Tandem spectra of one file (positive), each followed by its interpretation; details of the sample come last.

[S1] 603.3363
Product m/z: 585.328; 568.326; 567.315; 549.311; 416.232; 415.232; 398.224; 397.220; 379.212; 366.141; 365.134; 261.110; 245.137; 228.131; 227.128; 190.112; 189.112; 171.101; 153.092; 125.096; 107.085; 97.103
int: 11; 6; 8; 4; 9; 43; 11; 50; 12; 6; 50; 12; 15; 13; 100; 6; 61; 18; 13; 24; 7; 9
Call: Best ion formula, uncertain: C30H51O12+. RT = 369 s.
Annotated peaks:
- m/z 585.328 C30H49O11+ (H2O lost)
- m/z 567.315 C30H47O10+ (2 H2O lost)
- m/z 415.232 C21H35O8+
- m/z 397.220 C21H33O7+
- m/z 379.212 C21H31O6+
- m/z 245.137 C12H21O5+
- m/z 227.128 C12H19O4+
- m/z 189.112 C9H17O4+
- m/z 171.101 C9H15O3+
- m/z 125.096 C8H13O+
- m/z 107.085 C8H11+

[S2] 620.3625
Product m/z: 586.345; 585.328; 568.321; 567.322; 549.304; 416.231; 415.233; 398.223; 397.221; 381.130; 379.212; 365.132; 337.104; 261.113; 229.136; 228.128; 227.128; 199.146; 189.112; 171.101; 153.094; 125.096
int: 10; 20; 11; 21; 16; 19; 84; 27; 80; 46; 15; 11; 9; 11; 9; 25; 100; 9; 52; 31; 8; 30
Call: Best ion formula, uncertain: C30H54NO12+. RT = 370 s.
Annotated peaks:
- m/z 585.328 C30H49O11+ (H2O + NH3 lost)
- m/z 568.321 C30H48O10+•
- m/z 549.304 C30H45O9+ (H9NO3 lost)
- m/z 415.233 C21H35O8+
- m/z 397.221 C21H33O7+
- m/z 365.132 C14H23NO10+•
- m/z 261.113 C18H15NO+•
- m/z 227.128 C12H19O4+
- m/z 189.112 C9H17O4+
- m/z 171.101 C9H15O3+
- m/z 125.096 C8H13O+

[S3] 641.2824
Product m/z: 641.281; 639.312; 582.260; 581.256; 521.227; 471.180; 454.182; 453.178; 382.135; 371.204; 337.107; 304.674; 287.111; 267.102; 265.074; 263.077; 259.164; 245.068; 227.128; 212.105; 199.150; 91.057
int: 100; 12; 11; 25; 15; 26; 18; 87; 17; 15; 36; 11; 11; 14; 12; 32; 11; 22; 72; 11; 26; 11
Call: No annotation. RT = 370 s

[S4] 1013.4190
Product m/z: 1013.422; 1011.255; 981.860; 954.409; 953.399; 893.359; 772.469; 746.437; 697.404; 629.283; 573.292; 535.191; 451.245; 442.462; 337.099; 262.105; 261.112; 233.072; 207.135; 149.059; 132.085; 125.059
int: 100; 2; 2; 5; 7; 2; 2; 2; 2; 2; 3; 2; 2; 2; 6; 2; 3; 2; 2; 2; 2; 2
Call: Best ion formula, uncertain: C46H70NaO23+. A better scan would help confirm this. RT = 371 s.
Annotated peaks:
- m/z 1013.422 C46H70NaO23+ (precursor)
- m/z 954.409 C46H66O21+•
- m/z 697.404 C44H57O7+
- m/z 629.283 C23H49O19+
- m/z 573.292 C28H45O12+
- m/z 261.112 C15H17O4+
- m/z 207.135 C11H20NaO2+
- m/z 149.059 C9H9O2+
- m/z 125.059 C7H9O2+

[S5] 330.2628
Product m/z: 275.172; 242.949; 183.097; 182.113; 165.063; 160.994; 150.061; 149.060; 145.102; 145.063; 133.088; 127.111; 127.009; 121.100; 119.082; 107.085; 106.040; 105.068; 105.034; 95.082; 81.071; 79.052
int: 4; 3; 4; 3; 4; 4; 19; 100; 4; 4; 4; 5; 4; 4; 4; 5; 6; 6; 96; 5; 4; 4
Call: Best ion formula, uncertain: C18H36NO4+. RT = 372 s.
Annotated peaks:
- m/z 149.060 C9H9O2+
- m/z 127.111 C8H15O+
- m/z 107.085 C8H11+
- m/z 105.034 C7H5O+

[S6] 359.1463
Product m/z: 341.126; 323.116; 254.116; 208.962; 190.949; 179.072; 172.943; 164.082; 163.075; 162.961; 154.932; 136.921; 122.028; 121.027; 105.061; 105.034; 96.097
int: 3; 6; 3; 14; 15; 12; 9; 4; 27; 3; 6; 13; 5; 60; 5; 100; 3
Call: Ion C20H23O6+, likely [M+H]+ of C20H22O6; structure open. A better scan would help confirm this. RT = 374 s.
Annotated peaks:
- m/z 163.075 C10H11O2+
- m/z 121.027 C7H5O2+
- m/z 105.034 C7H5O+

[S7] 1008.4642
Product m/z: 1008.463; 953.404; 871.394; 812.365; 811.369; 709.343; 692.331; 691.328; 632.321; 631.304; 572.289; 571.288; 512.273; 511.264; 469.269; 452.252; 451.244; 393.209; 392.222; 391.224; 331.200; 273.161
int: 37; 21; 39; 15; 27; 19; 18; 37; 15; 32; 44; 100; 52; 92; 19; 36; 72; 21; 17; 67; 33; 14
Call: Best ion formula, uncertain: C46H74NO23+. Another ion of the same compound would help confirm this. RT = 374 s.
Annotated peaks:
- m/z 1008.463 C46H74NO23+ (precursor)
- m/z 953.404 C42H67NO23+•
- m/z 871.394 C42H63O19+
- m/z 812.365 C39H58NO17+
- m/z 811.369 C40H59O17+
- m/z 709.343 C36H53O14+
- m/z 691.328 C36H51O13+
- m/z 571.288 C32H43O9+
- m/z 512.273 C30H40O7+•
- m/z 511.264 C37H35O2+
- m/z 452.252 C28H36O5+•
- m/z 451.244 C28H35O5+
- m/z 393.209 C18H33O9+
- m/z 392.222 C25H30NO3+
- m/z 391.224 C26H31O3+

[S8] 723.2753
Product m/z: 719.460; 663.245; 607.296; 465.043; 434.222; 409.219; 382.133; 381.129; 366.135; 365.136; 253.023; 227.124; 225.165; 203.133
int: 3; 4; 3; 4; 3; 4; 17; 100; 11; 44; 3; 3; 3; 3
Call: Best ion formula, uncertain: C40H44NaO11+. A better scan would help confirm this. RT = 374 s.
Annotated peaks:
- m/z 409.219 C20H34NaO7+
- m/z 381.129 C20H22NaO6+

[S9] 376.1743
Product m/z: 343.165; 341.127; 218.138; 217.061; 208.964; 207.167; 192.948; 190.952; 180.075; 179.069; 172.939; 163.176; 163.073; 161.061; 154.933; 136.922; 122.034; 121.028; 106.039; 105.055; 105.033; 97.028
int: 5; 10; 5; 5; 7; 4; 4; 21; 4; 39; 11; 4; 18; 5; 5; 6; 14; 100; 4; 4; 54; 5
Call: Best ion formula, uncertain: C20H26NO6+. RT = 374 s.
Annotated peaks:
- m/z 218.138 C10H20NO4+
- m/z 179.069 C10H11O3+
- m/z 121.028 C7H5O2+
- m/z 105.055 C4H9O3+
- m/z 105.033 C7H5O+
- m/z 97.028 C5H5O2+

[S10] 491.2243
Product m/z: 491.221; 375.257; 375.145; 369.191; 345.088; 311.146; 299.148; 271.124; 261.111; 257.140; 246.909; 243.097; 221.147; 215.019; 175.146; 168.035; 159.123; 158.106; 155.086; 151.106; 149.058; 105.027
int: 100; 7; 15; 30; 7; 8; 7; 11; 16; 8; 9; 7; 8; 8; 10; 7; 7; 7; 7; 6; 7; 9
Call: No confident match or formula. RT = 375 s

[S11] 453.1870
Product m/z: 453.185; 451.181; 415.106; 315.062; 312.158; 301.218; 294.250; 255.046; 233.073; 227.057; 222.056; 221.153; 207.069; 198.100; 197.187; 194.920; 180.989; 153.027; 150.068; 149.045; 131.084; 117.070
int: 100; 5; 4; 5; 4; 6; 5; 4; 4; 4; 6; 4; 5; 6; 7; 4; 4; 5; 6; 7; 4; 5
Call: Best ion formula, uncertain: C24H30NaO7+. Another ion of the same compound would help confirm this. RT = 378 s

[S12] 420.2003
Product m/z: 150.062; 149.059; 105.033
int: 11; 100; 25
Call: [M+NH4]+ of C22H26O7, probably 2-[2-[2-(2-benzoyloxyethoxy)ethoxy]ethoxy]ethyl benzoate, O=C(OCCOCCOCCOCCOC(=O)c1ccccc1)c1ccccc1. Likely class: Benzene and substituted derivatives. RT = 379 s.
Annotated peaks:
- m/z 149.059 C9H9O2+
- m/z 105.033 C7H5O+ benzoyl
Candidates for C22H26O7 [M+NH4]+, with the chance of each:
- 2-[2-[2-(2-benzoyloxyethoxy)ethoxy]ethoxy]ethyl benzoate, O=C(OCCOCCOCCOCCOC(=O)c1ccccc1)c1ccccc1 0.77
- none of these 0.23

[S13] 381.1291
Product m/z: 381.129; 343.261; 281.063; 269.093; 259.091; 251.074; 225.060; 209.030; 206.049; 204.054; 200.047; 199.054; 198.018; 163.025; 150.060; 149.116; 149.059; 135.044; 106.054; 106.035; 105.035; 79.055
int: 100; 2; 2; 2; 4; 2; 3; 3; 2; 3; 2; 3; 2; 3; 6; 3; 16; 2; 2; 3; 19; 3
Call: Best ion formula, uncertain: C20H22NaO6+. RT = 383 s

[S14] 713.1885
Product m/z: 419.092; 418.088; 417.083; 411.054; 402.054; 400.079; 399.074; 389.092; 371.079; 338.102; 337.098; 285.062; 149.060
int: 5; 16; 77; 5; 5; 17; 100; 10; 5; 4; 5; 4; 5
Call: Candidate ion formulas, none certain: C25H38N4O18P+ (100% of fragment height). RT = 384 s

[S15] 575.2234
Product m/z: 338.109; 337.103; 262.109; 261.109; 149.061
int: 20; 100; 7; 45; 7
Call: Best ion formula, uncertain: C31H36NaO9+. RT = 388 s.
Annotated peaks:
- m/z 337.103 C18H18NaO5+
- m/z 261.109 C13H18NaO4+

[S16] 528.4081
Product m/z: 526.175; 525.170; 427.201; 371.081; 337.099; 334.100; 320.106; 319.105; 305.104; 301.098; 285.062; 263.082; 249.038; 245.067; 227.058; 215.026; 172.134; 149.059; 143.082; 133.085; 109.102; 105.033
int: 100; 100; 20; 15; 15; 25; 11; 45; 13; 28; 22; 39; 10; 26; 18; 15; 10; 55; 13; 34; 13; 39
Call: Small ions: 172.134 C9H18NO2+, 109.102 C8H13+. RT = 389 s

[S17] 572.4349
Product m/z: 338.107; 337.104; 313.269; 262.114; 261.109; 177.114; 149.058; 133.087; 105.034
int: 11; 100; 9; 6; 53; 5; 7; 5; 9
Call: Best ion formula, uncertain: C28H62NO10+. This spectrum alone may not be enough to confirm it. Some main peaks are unassigned, so the spectrum may be mixed. RT = 389 s

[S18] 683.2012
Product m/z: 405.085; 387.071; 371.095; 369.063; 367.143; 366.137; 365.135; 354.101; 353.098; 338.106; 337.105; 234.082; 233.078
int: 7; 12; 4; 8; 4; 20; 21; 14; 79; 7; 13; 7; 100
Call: Candidate ion formulas, none certain: C38H32N2NaO9+ (100% of fragment height). RT = 394 s

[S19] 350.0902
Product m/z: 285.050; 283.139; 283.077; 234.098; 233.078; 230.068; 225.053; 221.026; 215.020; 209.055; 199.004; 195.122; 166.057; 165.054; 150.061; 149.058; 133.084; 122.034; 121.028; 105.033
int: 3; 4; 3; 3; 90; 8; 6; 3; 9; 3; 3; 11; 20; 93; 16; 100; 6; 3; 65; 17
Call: Not annotated. RT = 395 s

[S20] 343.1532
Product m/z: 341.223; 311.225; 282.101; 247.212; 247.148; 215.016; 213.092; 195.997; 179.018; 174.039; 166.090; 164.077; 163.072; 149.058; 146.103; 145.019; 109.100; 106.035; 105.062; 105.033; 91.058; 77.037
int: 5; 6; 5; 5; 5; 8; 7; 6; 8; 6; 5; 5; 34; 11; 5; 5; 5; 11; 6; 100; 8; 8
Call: [M+H]+ of C20H22O5; probably Di(propylene glycol) dibenzoate, CC(COCC(C)OC(=O)c1ccccc1)OC(=O)c1ccccc1 or a near isomer. RT = 398 s.
Annotated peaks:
- m/z 247.148 C19H19+ (CH4O5 lost)
- m/z 109.100 C8H13+
- m/z 105.033 C7H5O+
Candidates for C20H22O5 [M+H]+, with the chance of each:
- Di(propylene glycol) dibenzoate, CC(COCC(C)OC(=O)c1ccccc1)OC(=O)c1ccccc1 0.31
- 3-(2-benzoyloxypropoxy)propyl benzoate, CC(COCCCOC(=O)c1ccccc1)OC(=O)c1ccccc1 0.13
- 2-(2-benzoyloxypropoxy)propyl benzoate, CC(COC(=O)c1ccccc1)OCC(C)OC(=O)c1ccccc1 0.12
- 3-(3-benzoyloxypropoxy)propyl benzoate, O=C(OCCCOCCCOC(=O)c1ccccc1)c1ccccc1 0.08
- none of these 0.36

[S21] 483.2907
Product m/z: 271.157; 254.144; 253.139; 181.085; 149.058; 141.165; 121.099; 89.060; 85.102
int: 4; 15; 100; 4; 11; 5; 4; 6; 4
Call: Best ion formula, uncertain: C24H44NaO8+. Another ion of the same compound would help confirm this. RT = 399 s.
Annotated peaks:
- m/z 253.139 C12H22NaO4+
- m/z 181.085 C10H13O3+
- m/z 149.058 C7H10NaO2+
- m/z 89.060 C4H9O2+

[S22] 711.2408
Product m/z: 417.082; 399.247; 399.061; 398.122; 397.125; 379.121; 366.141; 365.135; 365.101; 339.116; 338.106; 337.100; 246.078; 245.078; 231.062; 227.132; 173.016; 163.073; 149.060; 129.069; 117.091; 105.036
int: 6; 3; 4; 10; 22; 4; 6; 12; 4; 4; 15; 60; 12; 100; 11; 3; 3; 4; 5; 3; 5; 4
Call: Best ion formula, uncertain: C38H40NaO12+. A better scan would help confirm this. RT = 401 s.
Annotated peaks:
- m/z 417.082 C20H17O10+
- m/z 365.135 C20H22NaO5+
- m/z 245.078 C12H14NaO4+
- m/z 231.062 C11H12NaO4+
- m/z 149.060 C9H9O2+
- m/z 117.091 C6H13O2+

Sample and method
Species: Homo sapiens
Mass spectrometer: maXis
Study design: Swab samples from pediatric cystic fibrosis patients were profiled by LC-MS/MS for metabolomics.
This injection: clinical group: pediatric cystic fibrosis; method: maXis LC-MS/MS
Study: Pediatric CF samples
Repository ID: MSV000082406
